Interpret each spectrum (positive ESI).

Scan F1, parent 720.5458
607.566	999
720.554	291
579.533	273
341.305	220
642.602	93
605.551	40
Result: Ranked ion formulas (unconfirmed): C39H80NO6P2+ 0.61. RT 8.8 min.

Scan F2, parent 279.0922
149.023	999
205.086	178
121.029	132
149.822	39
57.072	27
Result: Ion formula probably C18H16OP+. A better scan would help confirm this. Much of the strong signal is not assigned to this ion. RT 8.8 min.

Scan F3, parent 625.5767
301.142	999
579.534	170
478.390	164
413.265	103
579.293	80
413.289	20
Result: Composition C39H77O5+; not identified further. RT 8.9 min.

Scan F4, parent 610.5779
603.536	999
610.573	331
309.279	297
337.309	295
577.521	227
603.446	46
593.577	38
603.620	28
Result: Ion formula probably C38H76NO4+. Much of the strong signal is not assigned to this ion. RT 9.4 min.

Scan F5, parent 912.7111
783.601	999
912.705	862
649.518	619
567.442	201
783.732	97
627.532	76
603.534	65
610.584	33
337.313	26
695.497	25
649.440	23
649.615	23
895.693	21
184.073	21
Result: Ion formula probably C59H94NO6+. A better scan would help confirm this. RT 9.4 min.

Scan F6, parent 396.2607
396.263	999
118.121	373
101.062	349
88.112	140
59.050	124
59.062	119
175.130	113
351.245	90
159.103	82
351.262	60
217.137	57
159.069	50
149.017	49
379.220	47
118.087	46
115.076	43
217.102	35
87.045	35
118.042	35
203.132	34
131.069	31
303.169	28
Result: Small ions: 118.087 C5H12NO2+, 115.076 C6H11O2+, 88.112 C5H14N+, 59.050 C3H7O+. RT 9.4 min.

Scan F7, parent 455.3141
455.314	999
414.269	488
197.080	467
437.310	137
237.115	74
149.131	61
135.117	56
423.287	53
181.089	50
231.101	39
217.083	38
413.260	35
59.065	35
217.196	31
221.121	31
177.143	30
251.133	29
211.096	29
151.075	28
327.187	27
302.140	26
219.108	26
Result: Mass differences fit CH4O to 423.287. Small ions: 135.117 C10H15+. RT 9.4 min.

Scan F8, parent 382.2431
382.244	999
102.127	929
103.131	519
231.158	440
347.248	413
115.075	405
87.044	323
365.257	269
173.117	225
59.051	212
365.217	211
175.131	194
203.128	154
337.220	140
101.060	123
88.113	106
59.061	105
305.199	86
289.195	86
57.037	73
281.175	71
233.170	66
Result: Mass differences fit CH3NO to 337.220. Small ions: 102.127 C6H16N+, 101.060 C5H9O2+, 88.113 C5H14N+, 87.044 C4H7O2+, 59.061 C2H7N2+. RT 9.5 min.

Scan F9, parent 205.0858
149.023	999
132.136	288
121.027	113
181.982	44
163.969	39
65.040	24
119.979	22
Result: [M+H-H2O]+ of C12H14O4; best candidate, uncertain: Monobutyl phthalate, CCCCOC(=O)c1ccccc1C(=O)O. Class: Benzene and substituted derivatives. A better scan would help confirm this. Confidence 0.67. RT 9.6 min.
Peaks:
  m/z 149.023 C8H5O3+ loss of C4H8
Possible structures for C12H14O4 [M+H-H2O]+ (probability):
  0.67 Monobutyl phthalate, CCCCOC(=O)c1ccccc1C(=O)O
  0.33 other

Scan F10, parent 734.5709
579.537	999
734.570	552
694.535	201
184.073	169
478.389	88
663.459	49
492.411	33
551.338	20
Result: Likely formula C40H80NO8P ([M+H]+, ion C40H81NO8P+). Class: Glycerophospholipids. Confidence 0.97. RT 9.7 min.
Peaks:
  m/z 184.073 C5H15NO4P+
  m/z 579.537 C37H71O4+ loss of C3H10NO4P
  m/z 694.535 C37H77NO8P+ loss of C3H4
  m/z 734.570 precursor
Possible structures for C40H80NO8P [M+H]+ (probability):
  0.30 CCCCCCCCCCCCCCCCC(=O)OCC(COP(=O)(O)OCCNC)OC(=O)CCCCCCCCCCCCCCCC
  0.03 PE-NMe(16:0/18:0), CCCCCCCCCCCCCCCCCC(=O)OC(COC(=O)CCCCCCCCCCCCCCC)COP(=O)(O)OCCNC
  0.67 other

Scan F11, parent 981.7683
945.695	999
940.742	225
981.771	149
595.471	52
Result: Ion formula probably C63H101N2O6+. This ion alone may not settle the call. Much of the strong signal is not assigned to this ion. RT 9.7 min.

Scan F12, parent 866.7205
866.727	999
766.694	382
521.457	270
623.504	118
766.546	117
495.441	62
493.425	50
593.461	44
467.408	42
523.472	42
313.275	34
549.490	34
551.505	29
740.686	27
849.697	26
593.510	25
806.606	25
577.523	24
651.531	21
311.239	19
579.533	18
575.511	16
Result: Ion formula probably C55H96NO6+. Confidence 0.89. RT 9.8 min.
Peaks:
  m/z 313.275 C19H37O3+
  m/z 467.408 C29H55O4+
  m/z 493.425 C31H57O4+
  m/z 495.441 C31H59O4+
  m/z 521.457 C33H61O4+
  m/z 523.472 C33H63O4+
  m/z 579.533 C37H71O4+
  m/z 593.510 C37H69O5+
  m/z 623.504 C41H67O4+
  m/z 651.531 C43H71O4+
  m/z 766.694 C47H92NO6+ loss of C8H4
  m/z 849.697 C55H93O6+ loss of NH3
  m/z 866.727 precursor

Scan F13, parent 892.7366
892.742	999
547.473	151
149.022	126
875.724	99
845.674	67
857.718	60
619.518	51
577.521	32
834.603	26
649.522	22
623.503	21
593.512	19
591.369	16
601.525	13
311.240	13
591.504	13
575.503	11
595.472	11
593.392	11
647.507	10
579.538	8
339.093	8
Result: Ion formula probably C57H98NO6+. Confidence 0.75. RT 9.8 min.
Peaks:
  m/z 149.022 C8H5O3+
  m/z 547.473 C35H63O4+
  m/z 575.503 C37H67O4+
  m/z 593.512 C37H69O5+
  m/z 595.472 C39H63O4+
  m/z 619.518 C38H69NO5+•
  m/z 623.503 C41H67O4+
  m/z 649.522 C43H69O4+
  m/z 892.742 precursor

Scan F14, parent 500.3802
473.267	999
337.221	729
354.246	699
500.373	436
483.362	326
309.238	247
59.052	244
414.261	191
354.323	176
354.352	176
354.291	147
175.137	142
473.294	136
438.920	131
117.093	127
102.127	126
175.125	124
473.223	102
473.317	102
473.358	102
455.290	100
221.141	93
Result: Ion formula probably C24H54NO9+. This spectrum alone may not be enough to confirm it. Much of the strong signal is not assigned to this ion. RT 9.9 min.

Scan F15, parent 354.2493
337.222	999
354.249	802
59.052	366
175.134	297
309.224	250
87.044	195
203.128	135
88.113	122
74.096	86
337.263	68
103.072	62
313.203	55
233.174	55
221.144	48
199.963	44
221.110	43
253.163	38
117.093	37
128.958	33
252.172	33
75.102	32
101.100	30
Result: Ion formula probably C16H36NO7+. This spectrum alone may not be enough to confirm it. Confidence 0.60. RT 10.1 min.
Peaks:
  m/z 87.044 C4H7O2+
  m/z 233.174 C12H25O4+ loss of C4H11NO3
  m/z 337.222 C16H33O7+ loss of NH3
  m/z 354.249 precursor

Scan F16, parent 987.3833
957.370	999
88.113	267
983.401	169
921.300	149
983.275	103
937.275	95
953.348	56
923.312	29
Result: Mass differences fit CH2O to 957.370. Small ions: 88.113 C5H14N+. RT 10.4 min.

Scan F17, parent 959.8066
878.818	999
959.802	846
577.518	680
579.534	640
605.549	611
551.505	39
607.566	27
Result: Ion formula probably C61H108NaO6+. Confidence 0.63. RT 10.8 min.

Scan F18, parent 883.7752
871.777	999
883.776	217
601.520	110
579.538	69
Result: Composition C55H104NaO6+; not identified further. This ion alone may not settle the call. RT 10.8 min.

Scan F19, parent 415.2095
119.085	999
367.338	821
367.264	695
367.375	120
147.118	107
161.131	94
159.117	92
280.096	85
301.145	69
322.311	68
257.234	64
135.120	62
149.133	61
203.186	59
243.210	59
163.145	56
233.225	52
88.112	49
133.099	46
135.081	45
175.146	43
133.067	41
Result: Ion formula probably C22H32NaO6+. Much of the strong signal is not assigned to this ion. RT 10.9 min.

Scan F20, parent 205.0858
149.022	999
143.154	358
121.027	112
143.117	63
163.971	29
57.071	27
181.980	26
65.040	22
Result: Ion formula probably C12H13O3+. This spectrum alone may not be enough to confirm it. RT 11.1 min.

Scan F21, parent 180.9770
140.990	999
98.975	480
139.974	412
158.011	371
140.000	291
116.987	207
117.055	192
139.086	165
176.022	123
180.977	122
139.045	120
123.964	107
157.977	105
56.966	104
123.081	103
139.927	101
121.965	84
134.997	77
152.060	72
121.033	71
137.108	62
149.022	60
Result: No annotation. RT 11.2 min.

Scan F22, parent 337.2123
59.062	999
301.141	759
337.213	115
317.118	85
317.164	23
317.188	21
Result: Reads as metal adduct ion. Confidence 0.54. RT 11.2 min.

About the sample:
Source: Mus musculus
Sex: female
Material: retinal tissue
Genotype: ABCA1/ABCG1 double knockout, RPE specific (Tyrosinase Cre)
Method: QTOF positive mode
Time: 1 year old
Data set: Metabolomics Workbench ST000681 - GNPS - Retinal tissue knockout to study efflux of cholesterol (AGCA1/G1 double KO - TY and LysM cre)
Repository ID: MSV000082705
